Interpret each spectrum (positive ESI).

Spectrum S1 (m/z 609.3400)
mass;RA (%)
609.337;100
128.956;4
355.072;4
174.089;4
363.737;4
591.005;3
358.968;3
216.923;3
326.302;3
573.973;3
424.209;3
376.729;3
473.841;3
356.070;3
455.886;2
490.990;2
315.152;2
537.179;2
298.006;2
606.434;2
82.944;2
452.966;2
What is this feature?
Composition C34H50NaO8+; not identified further. Another ion of the same compound would help confirm this. RT 293 s.

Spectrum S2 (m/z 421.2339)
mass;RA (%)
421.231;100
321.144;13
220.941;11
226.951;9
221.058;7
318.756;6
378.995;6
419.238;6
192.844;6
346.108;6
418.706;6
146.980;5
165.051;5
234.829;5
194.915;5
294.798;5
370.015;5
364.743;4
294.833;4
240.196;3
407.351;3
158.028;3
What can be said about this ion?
Tentatively Tri(butoxyethyl)phosphate, CCCCOCCOP(=O)(OCCOCCCC)OCCOCCCC (C18H39O7P, [M+Na]+). RT 276 s.

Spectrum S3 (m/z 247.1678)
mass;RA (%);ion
124.086;100;C6H10N3+
221.150;64;C10H17N6+ (C2H2 lost)
125.091;20;
190.097;14;
212.145;14;
189.127;12;
171.116;8;
212.061;6;
194.137;5;C9H16N5+ (C3H3N lost)
190.993;5;
212.750;5;
Annotation?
Best ion formula, uncertain: C12H19N6+. This scan alone may not settle the call. RT 303 s.

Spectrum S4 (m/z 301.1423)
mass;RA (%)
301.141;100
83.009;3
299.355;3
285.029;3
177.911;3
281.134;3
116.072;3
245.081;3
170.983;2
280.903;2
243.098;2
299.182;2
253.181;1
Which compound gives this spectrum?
Best ion formula, uncertain: C16H22NaO4+. This scan alone may not settle the call. RT 282 s.

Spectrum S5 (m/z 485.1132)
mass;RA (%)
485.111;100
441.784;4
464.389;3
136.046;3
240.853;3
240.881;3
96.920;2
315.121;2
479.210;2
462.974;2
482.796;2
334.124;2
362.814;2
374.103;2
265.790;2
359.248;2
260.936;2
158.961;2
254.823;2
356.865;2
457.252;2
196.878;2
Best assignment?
Best ion formula, uncertain: C23H21F3N2NaO3S+. Another ion of the same compound would help confirm this. RT 306 s.

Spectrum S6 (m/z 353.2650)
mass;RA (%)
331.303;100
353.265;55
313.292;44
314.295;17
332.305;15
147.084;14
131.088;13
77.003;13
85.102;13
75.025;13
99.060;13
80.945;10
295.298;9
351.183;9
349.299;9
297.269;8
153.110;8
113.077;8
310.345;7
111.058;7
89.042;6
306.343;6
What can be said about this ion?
Best ion formula, uncertain: C19H38NaO4+. Another ion of the same compound would help confirm this. Some main peaks are unassigned, so the spectrum may be mixed. RT 314 s.

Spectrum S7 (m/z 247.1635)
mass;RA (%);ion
124.088;100;C6H10N3+
125.093;28;
212.145;22;
207.022;11;
203.132;10;
165.115;10;
125.067;8;
176.026;7;
148.089;6;
206.137;5;C10H16N5+ (C2H3N lost)
What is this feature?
Best ion formula, uncertain: C12H19N6+. This scan alone may not settle the call. RT 312 s.

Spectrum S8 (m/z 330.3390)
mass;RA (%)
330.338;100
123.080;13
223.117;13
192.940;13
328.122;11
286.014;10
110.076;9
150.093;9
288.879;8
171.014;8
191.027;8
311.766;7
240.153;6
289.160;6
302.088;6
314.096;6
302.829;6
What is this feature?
Best ion formula, uncertain: C20H44NO2+. This scan alone may not settle the call. RT 267 s.

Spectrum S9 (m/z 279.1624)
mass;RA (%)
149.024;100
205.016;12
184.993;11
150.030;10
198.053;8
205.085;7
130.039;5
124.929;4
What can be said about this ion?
Candidate ion formulas, none certain: C13H27O4S+ (44% of fragment height). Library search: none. RT 282 s.

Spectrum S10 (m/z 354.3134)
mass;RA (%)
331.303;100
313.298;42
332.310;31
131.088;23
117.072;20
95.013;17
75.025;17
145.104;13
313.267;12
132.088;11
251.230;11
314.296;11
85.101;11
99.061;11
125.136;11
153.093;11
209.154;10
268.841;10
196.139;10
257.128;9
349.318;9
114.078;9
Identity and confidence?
Composition C23H41NNa+; not identified further. Another ion of the same compound would help confirm this. Some main peaks are unassigned, so the spectrum may be mixed. RT 292 s.

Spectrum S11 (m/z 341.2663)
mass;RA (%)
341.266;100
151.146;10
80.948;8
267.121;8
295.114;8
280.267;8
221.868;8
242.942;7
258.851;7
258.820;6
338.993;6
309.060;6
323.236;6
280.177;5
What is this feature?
Composition C18H38NaO4+; not identified further. Another ion of the same compound would help confirm this. RT 296 s.

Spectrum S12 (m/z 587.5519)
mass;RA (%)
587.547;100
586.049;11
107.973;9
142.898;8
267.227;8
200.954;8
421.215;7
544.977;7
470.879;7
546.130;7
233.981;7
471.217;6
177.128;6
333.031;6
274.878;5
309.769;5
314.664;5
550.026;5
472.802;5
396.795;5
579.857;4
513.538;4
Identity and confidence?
Best ion formula, uncertain: C36H72N2NaO2+. Another ion of the same compound would help confirm this. RT 308 s.

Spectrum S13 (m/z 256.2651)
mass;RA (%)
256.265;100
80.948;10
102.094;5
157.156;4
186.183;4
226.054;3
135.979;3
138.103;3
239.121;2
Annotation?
Best ion formula, uncertain: C16H34NO+. This scan alone may not settle the call. RT 309 s.

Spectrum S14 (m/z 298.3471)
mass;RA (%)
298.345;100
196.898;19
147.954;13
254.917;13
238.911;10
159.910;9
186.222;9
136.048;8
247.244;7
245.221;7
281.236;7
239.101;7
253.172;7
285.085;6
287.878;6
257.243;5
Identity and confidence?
Best ion formula, uncertain: C20H44N+. This scan alone may not settle the call. RT 265 s.

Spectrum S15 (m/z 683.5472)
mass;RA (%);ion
353.270;100;C21H37O4+
354.282;23;
644.014;12;
312.788;12;
107.966;11;
515.439;11;
635.106;11;
517.890;9;
313.270;8;C19H37O3+
493.258;8;
355.275;8;
223.061;7;
341.270;6;C20H37O4+
610.092;6;
355.205;6;
450.264;6;
536.643;5;
342.774;5;
280.845;5;
425.246;5;
344.797;4;
355.896;4;
What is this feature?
Best ion formula, uncertain: C38H76NaO8+. This scan alone may not settle the call. RT 313 s.

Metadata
Organism: Homo sapiens
MS platform: maXis
This injection: run type: standard
Study: DrugMetabolism
